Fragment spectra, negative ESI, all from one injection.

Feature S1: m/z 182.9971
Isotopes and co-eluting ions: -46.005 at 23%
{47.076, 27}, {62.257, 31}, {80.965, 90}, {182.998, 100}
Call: Ion formula C4H7O6S-; adduct and structure open. A better scan would help confirm this. Confidence 0.98. Observed at 749 s. CE 77.

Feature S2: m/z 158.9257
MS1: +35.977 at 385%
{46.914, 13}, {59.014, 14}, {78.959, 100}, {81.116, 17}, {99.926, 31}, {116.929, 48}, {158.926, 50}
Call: Likely inorganic or metal-containing ion. A better scan would help confirm this. Confidence 0.78. Observed at 750 s. CE 77.

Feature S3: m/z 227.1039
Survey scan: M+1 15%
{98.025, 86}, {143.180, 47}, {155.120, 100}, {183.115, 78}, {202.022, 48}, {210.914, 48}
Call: Losses from the precursor: CO2 to 183.115. Likely formula C10H16N2O4 ([M-H]-, ion C10H15N2O4-). Confidence 0.80. Observed at 750 s. CE 77.

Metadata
Sample origin: Escherichia coli
Acquired on: Thermo Orbitrap Exploris 240
Sample metadata: treatment: untreated growth control; material: bacterial cell pellet; strain: clinical isolate; time: 0 h
Title: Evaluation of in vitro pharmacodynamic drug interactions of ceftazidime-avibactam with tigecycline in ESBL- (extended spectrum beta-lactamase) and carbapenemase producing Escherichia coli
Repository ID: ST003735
